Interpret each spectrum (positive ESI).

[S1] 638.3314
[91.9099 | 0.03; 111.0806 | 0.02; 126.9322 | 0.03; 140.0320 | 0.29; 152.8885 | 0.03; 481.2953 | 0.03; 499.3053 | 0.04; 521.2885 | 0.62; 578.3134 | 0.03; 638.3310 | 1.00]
Candidate ion formulas, none certain: C34H49NNaO9+ (score 0.08, explains 81%). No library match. Elutes at 3.1 min.

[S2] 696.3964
[95.0492 | 0.29 (C6H7O+); 111.0805 | 0.56 (C7H11O+); 113.0597 | 0.27 (C6H9O2+); 123.0806 | 0.30 (C8H11O+); 135.0805 | 0.45 (C9H11O+); 139.0754 | 0.32 (C8H11O2+); 149.0963 | 0.28 (C10H13O+); 165.0911 | 0.25 (C10H13O2+); 189.1273 | 0.28 (C13H17O+); 241.1591 | 0.26 (C17H21O+); 463.2848 | 0.54; 481.2957 | 1.00; 499.3061 | 0.55 (C30H43O6+); 625.3386 | 0.32 (C36H49O9+)]
Ion C36H58NO12+, likely [M+NH4]+ of C36H54O12; structure open. Class: Steroids and steroid derivatives. Estimated probability 0.99. Elutes at 2.9 min.
Candidates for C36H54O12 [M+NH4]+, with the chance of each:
- arvenin III, CC(C)(O)C=CC(=O)C(C)(O)C1C(O)CC2(C)C3CC=C4C(CC(OC5OC(CO)C(O)C(O)C5O)C(=O)C4(C)C)C3(C)C(=O)CC12C, p=0.12
- not listed, p=0.88

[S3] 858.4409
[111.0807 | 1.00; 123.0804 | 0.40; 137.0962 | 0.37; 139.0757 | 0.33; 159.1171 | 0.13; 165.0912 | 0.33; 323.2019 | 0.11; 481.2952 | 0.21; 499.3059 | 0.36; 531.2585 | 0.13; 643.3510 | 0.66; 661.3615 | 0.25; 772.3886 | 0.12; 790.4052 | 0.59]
Low-mass fragments fit 159.1171 C12H15+, 139.0757 C8H11O2+, 137.0962 C9H13O+, 123.0804 C8H11O+, 111.0807 C7H11O+. Formula: undetermined. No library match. Elutes at 2.9 min.

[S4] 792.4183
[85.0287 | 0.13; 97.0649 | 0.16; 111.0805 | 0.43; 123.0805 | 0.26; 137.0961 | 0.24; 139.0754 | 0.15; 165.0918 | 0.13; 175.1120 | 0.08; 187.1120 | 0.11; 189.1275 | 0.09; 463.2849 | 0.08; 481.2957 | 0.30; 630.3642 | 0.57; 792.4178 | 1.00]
Precursor loses C6H10O5 to 630.3642. Low-mass fragments fit 165.0918 C10H13O2+, 137.0961 C9H13O+, 123.0805 C8H11O+, 111.0805 C7H11O+, 97.0649 C6H9O+, 85.0287 C4H5O2+. Formula: undetermined. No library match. Elutes at 3.0 min.

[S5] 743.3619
[351.1416 | 0.30 (C16H24NaO7+); 683.3413 | 1.00 (C36H52NaO11+); 743.3621 | 0.58 (C38H56NaO13+ (precursor))]
Likely Cucurbitacin B 2-O-beta-D-glucoside, CC(=O)OC(C)(C)C=CC(=O)C(C)(O)C1C(O)CC2(C)C3CC=C4C(CC(OC5OC(CO)C(O)C(O)C5O)C(=O)C4(C)C)C3(C)C(=O)CC12C or a close isomer (C38H56O13, [M+Na]+). Class: Steroids and steroid derivatives. Estimated probability 0.87. Elutes at 3.6 min.
Candidates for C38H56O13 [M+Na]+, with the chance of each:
- Cucurbitacin B 2-O-beta-D-glucoside, CC(=O)OC(C)(C)C=CC(=O)C(C)(O)C1C(O)CC2(C)C3CC=C4C(CC(OC5OC(CO)C(O)C(O)C5O)C(=O)C4(C)C)C3(C)C(=O)CC12C, p=0.49
- CC(=O)OC(C)(C)C=CC(=O)C(C)(O)C1C(OC2OC(CO)C(O)C(O)C2O)CC2(C)C3CC=C4C(CC(O)C(=O)C4(C)C)C3(C)C(=O)CC12C, p=0.05
- CC(=O)OC(C)(C)C=CC(=O)C(C)(O)C1C(O)CC2(C)C3CC=C4C(CC5OC6OC(CO)C(O)C(O)C6OC5(O)C4(C)C)C3(C)C(=O)CC12C, p=0.05
- not listed, p=0.41

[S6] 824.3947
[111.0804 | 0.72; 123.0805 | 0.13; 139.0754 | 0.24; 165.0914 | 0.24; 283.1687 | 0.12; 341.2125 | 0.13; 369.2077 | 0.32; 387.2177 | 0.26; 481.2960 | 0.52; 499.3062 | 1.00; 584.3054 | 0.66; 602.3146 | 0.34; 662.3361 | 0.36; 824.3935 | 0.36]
Low-mass fragments fit 165.0914 C10H13O2+, 123.0805 C8H11O+, 111.0804 C7H11O+. Formula: undetermined. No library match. Elutes at 3.1 min.

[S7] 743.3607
[351.1432 | 0.15 (C18H23O7+); 683.3400 | 1.00 (C36H52NaO11+); 743.3624 | 0.47 (C38H56NaO13+ (precursor))]
Likely Cucurbitacin B 2-O-beta-D-glucoside, CC(=O)OC(C)(C)C=CC(=O)C(C)(O)C1C(O)CC2(C)C3CC=C4C(CC(OC5OC(CO)C(O)C(O)C5O)C(=O)C4(C)C)C3(C)C(=O)CC12C or a close isomer (C38H56O13, [M+Na]+). Class: Steroids and steroid derivatives. Estimated probability 0.81. Elutes at 3.4 min.
Candidates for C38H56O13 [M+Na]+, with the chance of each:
- Cucurbitacin B 2-O-beta-D-glucoside, CC(=O)OC(C)(C)C=CC(=O)C(C)(O)C1C(O)CC2(C)C3CC=C4C(CC(OC5OC(CO)C(O)C(O)C5O)C(=O)C4(C)C)C3(C)C(=O)CC12C, p=0.49
- CC(=O)OC(C)(C)C=CC(=O)C(C)(O)C1C(O)CC2(C)C3CC=C4C(CC5OC6OC(CO)C(O)C(O)C6OC5(O)C4(C)C)C3(C)C(=O)CC12C, p=0.08
- 25-Acetylbryoamarid, CC(=O)OC(C)(C)CCC(=O)C(C)(O)C1C(O)CC2(C)C3CC=C4C(C=C(OC5OC(CO)C(O)C(O)C5O)C(=O)C4(C)C)C3(C)C(=O)CC12C, p=0.06
- not listed, p=0.37

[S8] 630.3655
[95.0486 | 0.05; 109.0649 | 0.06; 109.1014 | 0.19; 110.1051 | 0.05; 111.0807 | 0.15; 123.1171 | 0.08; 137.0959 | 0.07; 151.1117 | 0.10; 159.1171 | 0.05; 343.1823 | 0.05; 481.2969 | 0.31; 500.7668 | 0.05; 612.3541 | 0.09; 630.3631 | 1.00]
Precursor loses H2O to 612.3541. Low-mass fragments fit 159.1171 C12H15+, 151.1117 C10H15O+, 137.0959 C9H13O+, 123.1171 C9H15+, 111.0807 C7H11O+, 109.1014 C8H13+, 109.0649 C7H9O+. Formula: undetermined. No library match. Elutes at 3.3 min.

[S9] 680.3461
[111.0805 | 0.47 (C7H11O+); 123.0805 | 0.14 (C8H11O+); 135.0803 | 0.09 (C9H11O+); 139.0755 | 0.21 (C8H11O2+); 165.0912 | 0.17 (C10H13O2+); 174.0588 | 0.16 (C7H12NO2S+); 183.1169 | 0.09 (C14H15+); 189.1275 | 0.09 (C13H17O+); 341.2126 | 0.10 (C22H29O3+); 369.2065 | 0.23 (C23H29O4+); 387.2169 | 0.26 (C23H31O5+); 481.2954 | 0.42 (C30H41O5+); 499.3056 | 1.00 (C30H43O6+); 602.3149 | 0.17 (C33H48NO7S+)]
Tentative composition C35H54NO10S+. This ion alone may not settle the call. Estimated probability 0.69. Elutes at 3.4 min.

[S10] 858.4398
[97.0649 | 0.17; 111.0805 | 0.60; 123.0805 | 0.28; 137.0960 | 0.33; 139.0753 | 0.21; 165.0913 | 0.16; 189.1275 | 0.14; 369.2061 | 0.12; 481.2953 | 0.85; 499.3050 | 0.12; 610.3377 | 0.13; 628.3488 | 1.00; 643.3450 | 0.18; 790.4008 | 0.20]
Low-mass fragments fit 137.0960 C9H13O+, 123.0805 C8H11O+, 111.0805 C7H11O+, 97.0649 C6H9O+. Formula: undetermined. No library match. Elutes at 3.1 min.

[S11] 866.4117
[97.0649 | 0.12 (C6H9O+); 111.0805 | 0.68 (C7H11O+); 123.0806 | 0.18 (C8H11O+); 139.0754 | 0.26 (C8H11O2+); 145.0608 | 0.17 (C5H9N2O3+); 165.0912 | 0.22 (C10H13O2+); 183.1166 | 0.14 (C14H15+); 187.1120 | 0.12 (C13H15O+); 323.2000 | 0.12; 341.2112 | 0.15; 369.2064 | 0.33; 387.2170 | 0.27; 481.2950 | 0.60; 499.3055 | 1.00]
Tentative composition C42H64N3O14S+. Estimated probability 0.61. Elutes at 3.4 min.
Candidates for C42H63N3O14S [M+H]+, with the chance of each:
- CC(=O)OC(C)(C)C(CC(=O)C(C)(O)C1C(O)CC2(C)C3CC=C4C(CC(O)C(=O)C4(C)C)C3(C)C(=O)CC12C)SCC(NC(=O)CCC(N)C(=O)O)C(=O)NCC(=O)O (in silico), p=0.15
- not listed, p=0.85

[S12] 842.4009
[111.0805 | 1.00 (C7H11O+); 123.0805 | 0.22 (C8H11O+); 139.0754 | 0.31 (C8H11O2+); 165.0912 | 0.26 (C10H13O2+); 174.0586 | 0.24 (C7H12NO2S+); 183.1171 | 0.15 (C14H15+); 187.1120 | 0.16 (C13H15O+); 189.1274 | 0.18 (C13H17O+); 369.2064 | 0.30 (C23H29O4+); 387.2171 | 0.24 (C23H31O5+); 481.2953 | 0.53 (C30H41O5+); 499.3058 | 0.98 (C30H43O6+); 602.3154 | 0.17; 661.3593 | 0.16]
Tentative composition C41H64NO15S+. Estimated probability 0.69. Elutes at 3.0 min.

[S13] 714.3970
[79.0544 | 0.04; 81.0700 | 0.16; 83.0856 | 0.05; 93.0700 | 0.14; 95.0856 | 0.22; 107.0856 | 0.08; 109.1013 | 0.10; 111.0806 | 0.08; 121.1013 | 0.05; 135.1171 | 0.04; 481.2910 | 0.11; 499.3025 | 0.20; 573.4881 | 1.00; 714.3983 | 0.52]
Low-mass fragments fit 121.1013 C9H13+, 111.0806 C7H11O+, 109.1013 C8H13+, 107.0856 C8H11+, 95.0856 C7H11+, 93.0700 C7H9+, 83.0856 C6H11+, 81.0700 C6H9+. Formula: undetermined. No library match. Elutes at 3.0 min.

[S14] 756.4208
[111.0806 | 0.19 (C7H11O+); 123.0807 | 0.08 (C8H11O+); 139.0753 | 0.10 (C8H11O2+); 165.0907 | 0.09 (C10H13O2+); 184.0733 | 0.16 (C9H12O4+•); 283.1688 | 0.05 (C19H23O2+); 323.2013 | 0.06 (C22H27O2+); 341.2105 | 0.05 (C22H29O3+); 369.2068 | 0.14 (C23H29O4+); 387.2163 | 0.13 (C23H31O5+); 437.3429 | 0.05 (C30H45O2+); 455.3536 | 0.14 (C30H47O3+); 481.2940 | 0.22; 499.3054 | 1.00 (C30H43O6+)]
Ion C38H62NO14+, likely [M+NH4]+ of C38H58O14; structure open. Class: Steroids and steroid derivatives. Estimated probability 0.71. Elutes at 3.2 min.
Candidates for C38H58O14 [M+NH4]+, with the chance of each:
- CC(=O)OC(C)(C)C=CC(=O)C(C)(O)C1C(O)CC2(C)C3C(O)C=C4C(CC(OC5OC(CO)C(O)C(O)C5O)C(O)C4(C)C)C3(C)C(=O)CC12C (in silico), p=0.10
- not listed, p=0.90

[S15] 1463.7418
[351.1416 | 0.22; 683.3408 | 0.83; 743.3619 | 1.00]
Tentative composition C76H112NaO26+. Some main peaks are unassigned, so the spectrum may be mixed. Elutes at 3.7 min.

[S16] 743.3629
[351.1425 | 0.25 (C16H24NaO7+); 683.3409 | 1.00 (C36H52NaO11+); 743.3624 | 0.55 (C38H56NaO13+ (precursor))]
Ion C38H56NaO13+, likely [M+Na]+ of C38H56O13; structure open. Class: Steroids and steroid derivatives. Estimated probability 0.83. Elutes at 3.5 min.
Candidates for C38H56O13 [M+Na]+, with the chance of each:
- Cucurbitacin B 2-O-beta-D-glucoside, CC(=O)OC(C)(C)C=CC(=O)C(C)(O)C1C(O)CC2(C)C3CC=C4C(CC(OC5OC(CO)C(O)C(O)C5O)C(=O)C4(C)C)C3(C)C(=O)CC12C, p=0.30
- CC(=O)OC(C)(C)CCC(=O)C(C)(O)C1C(OC2OC(CO)C(O)C(O)C2O)CC2(C)C3CC=C4C(C=C(O)C(=O)C4(C)C)C3(C)C(=O)CC12C, p=0.06
- not listed, p=0.64

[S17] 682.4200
[83.0857 | 0.31 (C6H11+); 109.1012 | 0.48 (C8H13+); 111.0805 | 0.62 (C7H11O+); 147.1167 | 0.33 (C11H15+); 189.1275 | 0.34 (C13H17O+); 325.2169 | 0.63 (C22H29O2+); 343.2265 | 0.40 (C22H31O3+); 367.2270 | 0.61 (C24H31O3+); 385.2378 | 1.00 (C24H33O4+); 403.2488 | 0.63 (C24H35O5+); 467.3134 | 0.38; 483.3017 | 0.31; 499.3061 | 0.65; 501.3108 | 0.66 (C29H43NO6+•)]
Composition C36H60NO11+; not identified further. This scan alone may not settle the call. Estimated probability 0.93. Elutes at 3.4 min.

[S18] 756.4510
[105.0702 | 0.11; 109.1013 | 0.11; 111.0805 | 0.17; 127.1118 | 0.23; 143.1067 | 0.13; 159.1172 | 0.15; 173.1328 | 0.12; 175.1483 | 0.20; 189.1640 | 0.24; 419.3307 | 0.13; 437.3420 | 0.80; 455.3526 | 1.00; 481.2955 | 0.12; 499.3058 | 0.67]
Low-mass fragments fit 173.1328 C13H17+, 159.1172 C12H15+, 143.1067 C8H15O2+, 127.1118 C8H15O+, 111.0805 C7H11O+, 109.1013 C8H13+, 105.0702 C8H9+. Formula: undetermined. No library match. Elutes at 3.2 min.

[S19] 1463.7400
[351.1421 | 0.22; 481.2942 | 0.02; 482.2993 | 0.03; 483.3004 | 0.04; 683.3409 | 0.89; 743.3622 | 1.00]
Tentative composition C76H112NaO26+. Some main peaks are unassigned, so the spectrum may be mixed. Elutes at 3.7 min.

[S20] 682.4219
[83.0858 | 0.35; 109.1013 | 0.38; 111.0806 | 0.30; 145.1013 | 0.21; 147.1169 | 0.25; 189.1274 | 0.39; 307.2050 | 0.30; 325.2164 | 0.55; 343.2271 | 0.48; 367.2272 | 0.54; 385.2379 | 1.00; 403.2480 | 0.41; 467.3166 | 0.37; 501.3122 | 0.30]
Low-mass fragments fit 147.1169 C11H15+, 145.1013 C11H13+, 111.0806 C7H11O+, 109.1013 C8H13+, 83.0858 C6H11+. Candidate ion formulas, none certain: C42H56N3O5+ (score 0.10, explains 100%). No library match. Elutes at 3.4 min.

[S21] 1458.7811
[95.0492 | 0.17 (C6H7O+); 97.0649 | 0.12 (C6H9O+); 111.0805 | 0.10 (C7H11O+); 147.1170 | 0.06 (C11H15+); 161.0963 | 0.14 (C11H13O+); 175.1119 | 0.07 (C12H15O+); 189.1274 | 0.12 (C13H17O+); 241.1590 | 0.06 (C17H21O+); 325.2164 | 0.06 (C22H29O2+); 421.2743 | 0.07 (C28H37O3+); 445.2739 | 0.06 (C30H37O3+); 463.2845 | 0.37 (C30H39O4+); 481.2952 | 1.00 (C30H41O5+); 499.3056 | 0.52 (C30H43O6+)]
Tentatively Cucurbitacin B 2-O-beta-D-glucoside, CC(=O)OC(C)(C)C=CC(=O)C(C)(O)C1C(O)CC2(C)C3CC=C4C(CC(OC5OC(CO)C(O)C(O)C5O)C(=O)C4(C)C)C3(C)C(=O)CC12C or a related isomer (C38H56O13, [2M+NH4]+). Class: Steroids and steroid derivatives. This ion alone may not settle the call. Estimated probability 0.69. Elutes at 3.7 min.

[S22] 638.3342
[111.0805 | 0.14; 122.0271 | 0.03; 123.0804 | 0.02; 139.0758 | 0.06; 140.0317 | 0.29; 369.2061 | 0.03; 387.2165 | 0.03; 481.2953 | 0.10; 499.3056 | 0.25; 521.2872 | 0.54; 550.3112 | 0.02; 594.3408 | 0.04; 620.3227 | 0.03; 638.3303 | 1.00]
Low-mass fragments fit 139.0758 C8H11O2+, 111.0805 C7H11O+. Formula: undetermined. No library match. Elutes at 3.1 min.

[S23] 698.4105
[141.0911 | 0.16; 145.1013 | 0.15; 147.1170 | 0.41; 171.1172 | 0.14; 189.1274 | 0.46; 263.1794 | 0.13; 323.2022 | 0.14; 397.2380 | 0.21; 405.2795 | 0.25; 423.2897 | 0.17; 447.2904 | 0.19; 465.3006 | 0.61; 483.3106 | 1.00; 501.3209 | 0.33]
Composition C36H60NO12+; not identified further. Elutes at 3.3 min.

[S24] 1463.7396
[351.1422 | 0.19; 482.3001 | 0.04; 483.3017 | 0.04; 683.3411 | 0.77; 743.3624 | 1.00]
Tentative composition C76H112NaO26+. Some main peaks are unassigned, so the spectrum may be mixed. Elutes at 3.7 min.

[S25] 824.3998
[97.0649 | 0.19 (C6H9O+); 111.0806 | 0.93 (C7H11O+); 123.0806 | 0.27 (C8H11O+); 139.0753 | 0.39 (C8H11O2+); 145.0608 | 0.21 (C5H9N2O3+); 162.0220 | 0.20 (C5H8NO3S+); 165.0912 | 0.27 (C10H13O2+); 179.0486 | 0.26; 283.1689 | 0.19; 369.2064 | 0.45; 387.2172 | 0.33; 481.2955 | 0.76; 499.3054 | 1.00; 824.4018 | 0.37 (C40H62N3O13S+ (precursor))]
Tentative composition C40H62N3O13S+. Estimated probability 0.52. Elutes at 3.0 min.

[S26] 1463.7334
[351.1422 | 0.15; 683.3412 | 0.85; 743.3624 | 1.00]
Tentative composition C76H112NaO26+. Some main peaks are unassigned, so the spectrum may be mixed. Elutes at 3.7 min.

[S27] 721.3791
[95.0491 | 0.22 (C6H7O+); 97.0650 | 0.24 (C6H9O+); 109.1012 | 0.12 (C8H13+); 125.0958 | 0.07 (C8H13O+); 147.1167 | 0.07 (C11H15+); 151.1112 | 0.07 (C10H15O+); 159.1167 | 0.09 (C12H15+); 161.0964 | 0.10 (C11H13O+); 161.1319 | 0.06 (C12H17+); 189.1272 | 0.07 (C13H17O+); 257.1523 | 0.06; 419.3309 | 0.10 (C30H43O+); 463.2848 | 0.42 (C30H39O4+); 481.2963 | 1.00 (C30H41O5+)]
Likely Cucurbitacin B 2-O-beta-D-glucoside, CC(=O)OC(C)(C)C=CC(=O)C(C)(O)C1C(O)CC2(C)C3CC=C4C(CC(OC5OC(CO)C(O)C(O)C5O)C(=O)C4(C)C)C3(C)C(=O)CC12C or a close isomer (C38H56O13, [M+H]+). Class: Steroids and steroid derivatives. Estimated probability 0.74. Elutes at 3.8 min.
Candidates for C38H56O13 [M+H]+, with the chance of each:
- Cucurbitacin B 2-O-beta-D-glucoside, CC(=O)OC(C)(C)C=CC(=O)C(C)(O)C1C(O)CC2(C)C3CC=C4C(CC(OC5OC(CO)C(O)C(O)C5O)C(=O)C4(C)C)C3(C)C(=O)CC12C, p=0.15
- not listed, p=0.85

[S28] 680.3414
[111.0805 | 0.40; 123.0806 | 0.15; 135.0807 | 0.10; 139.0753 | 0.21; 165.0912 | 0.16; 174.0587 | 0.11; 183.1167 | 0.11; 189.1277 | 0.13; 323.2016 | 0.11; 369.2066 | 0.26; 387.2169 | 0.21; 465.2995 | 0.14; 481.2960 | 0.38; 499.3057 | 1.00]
Low-mass fragments fit 135.0807 C9H11O+, 123.0806 C8H11O+, 111.0805 C7H11O+. Candidate ion formulas, none certain: C31H55NO13P+ (score 0.23, explains 100%); C36H51NNaO10+ (score 0.09, explains 96%). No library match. Elutes at 3.4 min.

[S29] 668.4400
[109.1012 | 0.25 (C8H13+); 127.1119 | 0.28 (C8H15O+); 131.0857 | 0.21 (C10H11+); 147.1168 | 0.19 (C11H15+); 161.1329 | 0.22 (C12H17+); 173.1329 | 0.78 (C13H17+); 175.1484 | 0.19 (C13H19+); 179.1434 | 0.19 (C12H19O+); 217.1962 | 0.19 (C16H25+); 301.2165 | 0.27 (C20H29O2+); 319.2271 | 0.27 (C20H31O3+); 435.3257 | 0.49; 453.3360 | 1.00; 471.3471 | 0.59 (C30H47O4+)]
Ion C36H62NO10+, likely [M+NH4]+ of C36H58O10; structure open. Estimated probability 0.99. Elutes at 3.6 min.

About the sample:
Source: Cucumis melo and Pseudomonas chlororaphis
Instrument: Q Exactive
Preparation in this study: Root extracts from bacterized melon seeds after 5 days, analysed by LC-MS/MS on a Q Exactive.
Setting: root position: inicio
Treatment: Pseudomonas chlororaphis 1606
Material: seed root
Time: 5 days
Project: Bacterized roots 3
Repository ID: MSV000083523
